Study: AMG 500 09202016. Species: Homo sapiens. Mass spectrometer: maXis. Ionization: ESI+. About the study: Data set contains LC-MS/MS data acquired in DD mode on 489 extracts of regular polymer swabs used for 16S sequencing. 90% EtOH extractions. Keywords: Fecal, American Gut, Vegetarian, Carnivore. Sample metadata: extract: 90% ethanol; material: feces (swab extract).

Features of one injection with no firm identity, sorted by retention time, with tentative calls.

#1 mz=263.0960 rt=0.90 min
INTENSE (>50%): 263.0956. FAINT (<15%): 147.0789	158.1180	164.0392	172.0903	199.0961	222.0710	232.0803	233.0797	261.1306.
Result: Fragments: 199.0961 C11H11N4+, 147.0789 C10H11O+. Best ion formula, uncertain: C12H15N4OS+.

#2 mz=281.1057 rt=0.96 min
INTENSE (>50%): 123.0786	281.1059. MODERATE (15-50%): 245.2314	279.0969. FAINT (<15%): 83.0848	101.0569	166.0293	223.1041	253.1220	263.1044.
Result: Best ion formula, uncertain: C12H17N4O2S+. Another ion of the same compound would help confirm this. Estimated probability 0.75.

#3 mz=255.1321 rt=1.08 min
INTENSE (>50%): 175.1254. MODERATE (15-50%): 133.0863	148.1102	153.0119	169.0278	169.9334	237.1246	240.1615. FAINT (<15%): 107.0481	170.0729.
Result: Best ion formula, uncertain: C12H19N2O4+. A better scan would help confirm this. Some main peaks are unassigned, so the spectrum may be mixed.

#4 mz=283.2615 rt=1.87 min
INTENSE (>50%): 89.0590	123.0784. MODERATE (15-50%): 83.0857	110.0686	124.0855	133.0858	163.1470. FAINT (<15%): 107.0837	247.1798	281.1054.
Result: Best ion formula, uncertain: C18H35O2+. A better scan would help confirm this. Some main peaks are unassigned, so the spectrum may be mixed.

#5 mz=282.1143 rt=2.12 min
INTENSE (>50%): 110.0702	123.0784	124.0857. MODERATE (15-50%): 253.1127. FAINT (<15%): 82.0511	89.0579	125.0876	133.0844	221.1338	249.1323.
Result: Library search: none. No formula scored well. Fragments with one fitting formula: 124.0857 C6H10N3+, 110.0702 C5H8N3+.

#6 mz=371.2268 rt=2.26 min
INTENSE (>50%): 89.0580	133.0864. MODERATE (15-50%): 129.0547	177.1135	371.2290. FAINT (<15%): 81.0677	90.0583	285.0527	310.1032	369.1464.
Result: The ion is C16H35O9+. A better scan would help confirm this.

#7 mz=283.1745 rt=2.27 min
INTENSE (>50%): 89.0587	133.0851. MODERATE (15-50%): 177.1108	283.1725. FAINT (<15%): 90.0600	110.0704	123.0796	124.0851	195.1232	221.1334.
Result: [M+H]+ of C12H26O7; best candidate, uncertain: Hexaethylene glycol, OCCOCCOCCOCCOCCOCCO. A better scan would help confirm this. Estimated probability 0.54.
Chance of each structure for C12H26O7 [M+H]+: Hexaethylene glycol, OCCOCCOCCOCCOCCOCCO (0.54); not listed (0.46)

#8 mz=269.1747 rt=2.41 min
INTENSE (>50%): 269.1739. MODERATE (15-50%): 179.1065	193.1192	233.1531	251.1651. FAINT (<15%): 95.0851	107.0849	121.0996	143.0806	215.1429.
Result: The ion is C15H25O4+. A better scan would help confirm this.

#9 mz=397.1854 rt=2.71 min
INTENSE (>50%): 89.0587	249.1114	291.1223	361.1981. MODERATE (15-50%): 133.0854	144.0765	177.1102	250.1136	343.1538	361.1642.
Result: Main product ions: 249.1114 C14H17O4+, 89.0587 C4H9O2+. Likely formula C20H28O8 ([M+H]+, ion C20H29O8+). Estimated probability 0.73.

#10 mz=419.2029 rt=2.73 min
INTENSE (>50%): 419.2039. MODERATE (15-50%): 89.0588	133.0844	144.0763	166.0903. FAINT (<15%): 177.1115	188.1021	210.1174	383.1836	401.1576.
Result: Best ion formula, uncertain: C21H32NaO7+. Another ion of the same compound would help confirm this. Estimated probability 0.69.

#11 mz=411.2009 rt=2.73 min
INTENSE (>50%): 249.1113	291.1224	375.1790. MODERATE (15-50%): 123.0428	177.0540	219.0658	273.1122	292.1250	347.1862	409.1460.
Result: Fragments: 375.1790 C21H27O6+, 291.1224 C16H19O5+, 249.1113 C14H17O4+, 177.0540 C10H9O3+, 123.0428 C7H7O2+. Likely formula C21H30O8 ([M+H]+, ion C21H31O8+). Estimated probability 0.80.

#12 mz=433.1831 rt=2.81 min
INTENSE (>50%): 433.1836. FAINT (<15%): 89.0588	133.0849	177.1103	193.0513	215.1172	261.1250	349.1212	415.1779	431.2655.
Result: Best ion formula, uncertain: C21H30NaO8+. Another ion of the same compound would help confirm this.

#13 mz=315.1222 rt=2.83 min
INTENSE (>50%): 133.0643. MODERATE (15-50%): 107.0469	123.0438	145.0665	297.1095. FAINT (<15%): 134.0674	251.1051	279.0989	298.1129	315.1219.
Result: Peaks explained: 297.1095 C18H17O4+, 279.0989 C18H15O3+, 251.1051 C17H15O2+, 133.0643 C9H9O+, 123.0438 C7H7O2+. Tentatively 6-Hydroxyenterolactone, O=C1OCC(Cc2cccc(O)c2)C1Cc1cc(O)ccc1O or a related isomer (C18H18O5, [M+H]+). Estimated probability 0.52.
Chance of each structure for C18H18O5 [M+H]+: 5-Hydroxyenterolactone, O=C1OCC(Cc2cccc(O)c2)C1Cc1cc(O)cc(O)c1 (0.26); 4'-Hydroxyenterolactone, O=C1OCC(Cc2ccc(O)c(O)c2)C1Cc1cccc(O)c1 (0.10); 4-Hydroxyenterolactone, O=C1OCC(Cc2cccc(O)c2)C1Cc1ccc(O)c(O)c1 (0.08); 6'-Hydroxyenterolactone, O=C1OCC(Cc2cc(O)ccc2O)C1Cc1cccc(O)c1 (0.04); 6-Hydroxyenterolactone, O=C1OCC(Cc2cccc(O)c2)C1Cc1cc(O)ccc1O (0.04); not listed (0.48)

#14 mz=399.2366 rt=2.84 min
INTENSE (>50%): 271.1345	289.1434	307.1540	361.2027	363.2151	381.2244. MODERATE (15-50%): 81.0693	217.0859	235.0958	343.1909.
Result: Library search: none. No formula scored well. Precursor loses H2O to 381.2244, 2 H2O to 363.2151. Fragments with one fitting formula: 81.0693 C6H9+.

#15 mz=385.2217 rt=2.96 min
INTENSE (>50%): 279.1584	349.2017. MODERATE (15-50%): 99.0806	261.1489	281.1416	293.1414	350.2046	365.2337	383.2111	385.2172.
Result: Assigned ions: 279.1584 C16H23O4+, 99.0806 C6H11O+. Likely formula C20H32O7 ([M+H]+, ion C20H33O7+).
